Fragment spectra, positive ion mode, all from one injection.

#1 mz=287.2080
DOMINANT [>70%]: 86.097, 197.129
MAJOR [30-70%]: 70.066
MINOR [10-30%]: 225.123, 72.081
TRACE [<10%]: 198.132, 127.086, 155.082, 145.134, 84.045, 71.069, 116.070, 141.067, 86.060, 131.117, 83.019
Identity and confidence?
Formula candidates: C13H27N4O3+ (70% of fragment height). Top candidate: [M+H]+ of C13H26N4O3. Assuming C13H27N4O3+: peaks explained: 197.129 C10H17N2O2+, 155.082 C7H11N2O2+, 145.134 C7H17N2O+, 141.067 C6H9N2O2+, 131.117 C6H15N2O+, 127.086 C6H11N2O+, 116.070 C5H10NO2+, 86.097 C5H12N+, 86.060 C4H8NO+, 84.045 C4H6NO+, 72.081 C4H10N+, 70.066 C4H8N+. Retention 1.5 min.

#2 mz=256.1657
DOMINANT [>70%]: 86.060 [C4H8NO+ (loss of C8H14N2O2)], 115.087 [C5H11N2O+ (loss of C7H11NO2)]
MAJOR [30-70%]: 70.065 [C4H8N+ (loss of C8H14N2O3)], 143.082 [C6H11N2O2+ (loss of C6H11NO)], 171.076 [C7H11N2O3+ (loss of C5H11N)]
MINOR [10-30%]: 149.060 [C9H9O2+ (loss of C3H13N3O)], 86.097 [C5H12N+ (loss of C7H10N2O3)], 143.119 [C7H15N2O+ (loss of C5H7NO2)]
TRACE [<10%]: 105.034 [C7H5O+ (loss of C5H17N3O2)], 68.050 [C4H6N+ (loss of C8H16N2O3)], 256.167 [precursor], 142.087 [C7H12NO2+ (loss of C5H10N2O)], 89.060, 84.081 [C5H10N+ (loss of C7H12N2O3)], 133.086, 163.076, 89.054, 72.081, 87.064, 129.103, 211.146, 127.087
Identity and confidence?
Ion formula probably C12H22N3O3+. Likely class: Carboxylic acids and derivatives. Retention 1.8 min.

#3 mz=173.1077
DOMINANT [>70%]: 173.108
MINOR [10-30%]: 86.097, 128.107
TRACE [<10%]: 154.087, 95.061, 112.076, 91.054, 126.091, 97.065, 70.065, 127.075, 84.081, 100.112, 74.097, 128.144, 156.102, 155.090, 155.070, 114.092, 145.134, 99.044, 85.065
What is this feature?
Ion formula probably C11H13N2+. Retention 1.6 min.

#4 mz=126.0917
DOMINANT [>70%]: 126.092 [precursor]
MAJOR [30-70%]: 84.960
MINOR [10-30%]: 72.081 [C4H10N+ (loss of C3H2O)]
TRACE [<10%]: 81.070 [C6H9+ (loss of CH3NO)], 70.065 [C4H8N+ (loss of C3H4O)], 84.081 [C5H10N+ (loss of C2H2O)], 85.065 [C5H9O+ (loss of C2H3N)], 55.018 [C3H3O+ (loss of C4H9N)], 84.045 [C4H6NO+ (loss of C3H6)], 109.065 [C7H9O+ (loss of NH3)], 56.965, 55.055 [C4H7+ (loss of C3H5NO)], 85.040, 86.993, 102.971, 85.963, 98.096 [C6H12N+ (loss of CO)], 56.050 [C3H6N+ (loss of C4H6O)]
Annotation?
The ion is C7H12NO+. A better scan would help confirm this. Retention 1.8 min.

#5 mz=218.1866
DOMINANT [>70%]: 128.107 [C7H14NO+ (loss of C3H10N2O)], 189.103
MAJOR [30-70%]: 86.097 [C5H12N+ (loss of C5H12N2O2)], 156.102
TRACE [<10%]: 76.040 [C2H6NO2+ (loss of C8H18N2)], 183.102, 114.091 [C6H12NO+ (loss of C4H12N2O)], 155.107, 115.095, 155.071, 149.154, 191.116, 95.086 [C7H11+ (loss of C3H13N3O2)], 123.081, 69.070 [C5H9+ (loss of C5H15N3O2)], 96.094, 97.065 [C6H9O+ (loss of C4H15N3O)]
Which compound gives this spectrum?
Ion formula probably C10H24N3O2+. Retention 1.5 min.

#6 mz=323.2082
DOMINANT [>70%]: 169.134 [C9H17N2O+ (loss of C7H10N2O2)], 70.065 [C4H8N+]
MAJOR [30-70%]: 127.087 [C6H11N2O+ (loss of C10H16N2O2)]
MINOR [10-30%]: 197.129 [C10H17N2O2+ (loss of C6H10N2O)], 254.150 [C12H20N3O3+ (loss of C4H7N)]
TRACE [<10%]: 170.137, 236.140 [C12H18N3O2+ (loss of C4H9NO)], 163.050 [C8H7N2O2+ (loss of C8H20N2O)], 226.155 [C11H20N3O2+ (loss of C5H7NO)], 72.081, 173.093, 129.101, 71.069
Annotation?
C16H27N4O3+; most likely C16H26N4O3 as [M+H]+. No structure assigned. Retention 1.3 min.

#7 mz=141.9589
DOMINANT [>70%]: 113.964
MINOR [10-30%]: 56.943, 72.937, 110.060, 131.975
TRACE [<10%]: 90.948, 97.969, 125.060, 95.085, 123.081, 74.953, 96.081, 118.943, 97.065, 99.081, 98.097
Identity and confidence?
Reads as iron adduct ion (FeC3H4NO2+). Retention 1.3 min.

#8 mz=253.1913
DOMINANT [>70%]: 253.191 [precursor]
MAJOR [30-70%]: 123.117 [C9H15+ (loss of C5H10N2O2)], 180.102 [C10H14NO2+ (loss of C4H11N)]
MINOR [10-30%]: 70.065 [C4H8N+ (loss of C10H17NO2)]
TRACE [<10%]: 98.060 [C5H8NO+ (loss of C9H17NO)], 72.081 [C4H10N+ (loss of C10H15NO2)], 115.087 [C5H11N2O+ (loss of C9H14O)], 112.076 [C6H10NO+ (loss of C8H15NO)], 140.071 [C7H10NO2+ (loss of C7H15N)], 236.140, 138.056 [C7H8NO2+ (loss of C7H17N)], 207.150 [C12H19N2O+ (loss of C2H6O)], 129.103 [C6H13N2O+ (loss of C8H12O)], 153.103 [C8H13N2O+ (loss of C6H12O)], 110.060 [C6H8NO+ (loss of C8H17NO)], 165.066, 58.066 [C3H8N+ (loss of C11H17NO2)], 124.120, 126.055, 235.186, 126.887, 143.888
Best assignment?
C14H25N2O2+; most likely C14H24N2O2 as [M+H]+. No structure assigned. Retention 1.3 min.
Chance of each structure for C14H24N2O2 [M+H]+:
1-(2,2,6,6-tetramethylpiperidin-4-yl)piperidine-2,6-dione, CC1(C)CC(N2C(=O)CCCC2=O)CC(C)(C)N1: 13%
CC1CC(=O)N(C2CC(C)(C)NC(C)(C)C2)C1=O: 12%
not listed: 75%

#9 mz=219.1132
DOMINANT [>70%]: 189.103 [C11H13N2O+ (loss of CH2O)]
MINOR [10-30%]: 219.112 [precursor], 174.128, 128.107
TRACE [<10%]: 190.106, 156.102, 202.098, 86.096, 191.118, 150.092, 183.102, 120.081
What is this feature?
C12H15N2O2+; most likely C12H14N2O2 as [M+H]+. No structure assigned. Retention 1.6 min.

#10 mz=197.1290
DOMINANT [>70%]: 115.087 [C5H11N2O+ (loss of C5H6O)]
MINOR [10-30%]: 70.065 [C4H8N+ (loss of C6H9NO2)], 154.087 [C8H12NO2+ (loss of C2H5N)], 130.967, 129.103 [C6H13N2O+ (loss of C4H4O)]
TRACE [<10%]: 98.060 [C5H8NO+ (loss of C5H9NO)], 148.977, 153.103 [C8H13N2O+ (loss of C2H4O)], 57.070 [C4H9+ (loss of C6H8N2O2)], 128.951, 112.076 [C6H10NO+ (loss of C4H7NO)], 72.081 [C4H10N+ (loss of C6H7NO2)], 57.034 [C3H5O+ (loss of C7H12N2O)], 71.069, 181.134, 84.081, 176.960, 170.138, 125.108, 126.092, 116.091, 169.134
Annotation?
Ion formula probably C10H17N2O2+. Retention 1.6 min.

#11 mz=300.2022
DOMINANT [>70%]: 89.060 [C4H9O2+ (*CCOCCO)]
MAJOR [30-70%]: 133.086 [C6H13O3+ (*CCOCCOCCO)]
MINOR [10-30%]: 197.129
TRACE [<10%]: 86.097, 177.112, 283.176 [C12H27O7+ (loss of NH3)], 239.149 [C10H23O6+ (*OCCOCCOCCOCCOCCO)], 115.087, 116.071, 70.065, 173.092, 195.123, 75.056, 134.090
Best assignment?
[M+NH4]+ of C12H26O7, probably Hexaethylene glycol, OCCOCCOCCOCCOCCOCCO. Retention 1.9 min.
Chance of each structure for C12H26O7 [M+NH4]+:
Hexaethylene glycol, OCCOCCOCCOCCOCCOCCO: 71%
not listed: 29%

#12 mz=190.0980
DOMINANT [>70%]: 120.081 [C8H10N+ (loss of C2H2N2O)]
MAJOR [30-70%]: 190.098 [precursor]
MINOR [10-30%]: 162.103 [C9H12N3+ (loss of CO)]
TRACE [<10%]: 121.084
Which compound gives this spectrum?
The ion is C10H12N3O+. A better scan would help confirm this. Retention 1.3 min.

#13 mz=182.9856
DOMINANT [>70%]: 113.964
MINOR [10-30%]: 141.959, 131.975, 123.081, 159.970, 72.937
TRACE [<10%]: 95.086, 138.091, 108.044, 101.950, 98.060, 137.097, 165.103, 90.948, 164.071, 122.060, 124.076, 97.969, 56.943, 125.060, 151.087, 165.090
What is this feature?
Reads as iron adduct ion (FeC5H7N2O2+). Retention 1.8 min.

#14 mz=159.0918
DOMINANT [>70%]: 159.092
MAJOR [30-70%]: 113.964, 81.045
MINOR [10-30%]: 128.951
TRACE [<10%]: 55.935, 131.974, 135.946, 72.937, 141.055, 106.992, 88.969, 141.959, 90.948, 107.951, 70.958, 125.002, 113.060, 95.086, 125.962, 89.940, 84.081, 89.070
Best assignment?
C10H11N2+; most likely C10H10N2 as [M+H]+. No structure assigned. Retention 1.5 min.

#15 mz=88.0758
DOMINANT [>70%]: 70.066 [C4H8N+ (loss of H2O)], 88.076 [precursor]
MINOR [10-30%]: 71.050 [C4H7O+ (loss of NH3)]
TRACE [<10%]: 53.039 [C4H5+ (loss of H2O + NH3)], 56.965, 60.045
Best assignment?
C4H10NO+; most likely C4H9NO as [M+H]+. No structure assigned. A better scan would help confirm this. Retention 1.8 min.
Chance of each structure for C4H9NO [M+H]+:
3-iminobutan-2-ol, CC(=N)C(C)O: 12%
4-iminobutan-2-ol, CC(O)CC=N: 7%
4-iminobutan-1-ol, N=CCCCO: 5%
not listed: 76%

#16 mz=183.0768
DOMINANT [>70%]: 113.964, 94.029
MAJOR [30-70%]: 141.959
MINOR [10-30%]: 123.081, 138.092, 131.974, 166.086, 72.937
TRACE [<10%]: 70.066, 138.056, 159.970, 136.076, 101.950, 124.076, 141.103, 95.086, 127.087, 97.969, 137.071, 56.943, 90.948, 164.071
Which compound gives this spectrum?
C8H11N2O3+; most likely C8H10N2O3 as [M+H]+. No structure assigned. Much of the strong signal is not assigned to this ion. Retention 1.3 min.

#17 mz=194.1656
DOMINANT [>70%]: 194.166 [precursor]
MINOR [10-30%]: 126.115, 149.071
TRACE [<10%]: 135.044, 70.065 [C4H8N+ (loss of C7H12N2)], 177.139 [C11H17N2+ (loss of NH3)], 177.067, 177.102, 123.092 [C7H11N2+ (loss of C4H9N)], 138.055, 110.060, 111.092 [C6H11N2+ (loss of C5H9N)], 127.119, 136.076, 150.075, 99.092 [C5H11N2+ (loss of C6H9N)], 109.959, 167.119, 84.081 [C5H10N+ (loss of C6H10N2)], 163.123 [C10H15N2+ (loss of CH5N)], 150.091, 190.803
Identity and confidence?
Ion formula probably C11H20N3+. Another ion of the same compound would help confirm this. Retention 1.4 min.

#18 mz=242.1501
DOMINANT [>70%]: 86.097 [C5H12N+ (loss of C6H8N2O3)], 197.129 [C10H17N2O2+ (loss of CH3NO)]
MAJOR [30-70%]: 84.045 [C4H6NO+ (loss of C7H14N2O2)]
MINOR [10-30%]: 198.132, 141.066 [C6H9N2O2+ (loss of C5H11NO)], 129.066 [C5H9N2O2+ (loss of C6H11NO)]
TRACE [<10%]: 87.100, 225.124 [C11H17N2O3+ (loss of NH3)], 131.118, 113.071, 85.048
Identity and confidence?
[M+H]+ of C11H19N3O3; a weak lead is CC(C)CC1NC(=O)C(CCC(N)=O)NC1=O or something close to it. Likely class: Carboxylic acids and derivatives. Retention 1.5 min.
Chance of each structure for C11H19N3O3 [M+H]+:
CC(C)CC1NC(=O)C(CCC(N)=O)NC1=O: 51%
CC(C)CC(NC(=O)C1CCC(=O)N1)C(N)=O: 14%
not listed: 35%

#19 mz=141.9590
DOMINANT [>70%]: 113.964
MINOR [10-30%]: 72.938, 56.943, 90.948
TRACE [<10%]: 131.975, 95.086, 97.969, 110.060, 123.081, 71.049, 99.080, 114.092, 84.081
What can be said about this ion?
Reads as iron adduct ion (FeC3H4NO2+). Retention 1.6 min.

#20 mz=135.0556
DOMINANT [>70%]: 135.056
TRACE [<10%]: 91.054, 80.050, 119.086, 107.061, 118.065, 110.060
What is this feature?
C7H7N2O+; most likely C7H6N2O as [M+H]+. No structure assigned. Retention 1.2 min.

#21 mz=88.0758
DOMINANT [>70%]: 70.066 [C4H8N+ (loss of H2O)], 88.076 [precursor]
MINOR [10-30%]: 71.050 [C4H7O+ (loss of NH3)]
TRACE [<10%]: 53.039 [C4H5+ (loss of H2O + NH3)], 56.965, 60.045
Best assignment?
C4H10NO+; most likely C4H9NO as [M+H]+. No structure assigned. A better scan would help confirm this. Retention 1.4 min.
Chance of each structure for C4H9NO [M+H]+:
3-iminobutan-2-ol, CC(=N)C(C)O: 12%
4-iminobutan-2-ol, CC(O)CC=N: 7%
4-iminobutan-1-ol, N=CCCCO: 5%
not listed: 76%

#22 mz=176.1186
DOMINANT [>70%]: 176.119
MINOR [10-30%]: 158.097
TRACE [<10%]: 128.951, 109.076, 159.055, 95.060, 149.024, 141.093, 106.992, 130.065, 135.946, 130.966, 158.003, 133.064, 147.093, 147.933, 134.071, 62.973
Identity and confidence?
The ion is C10H14N3+. A better scan would help confirm this. Retention 1.2 min.

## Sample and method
Species: Homo sapiens
Acquired on: Q Exactive
Method: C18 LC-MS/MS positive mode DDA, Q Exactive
Material: tooth crown (enamel and dentin)
Treatment: hydrogen peroxide bleaching
Project: phase 3 300 human teeth samples
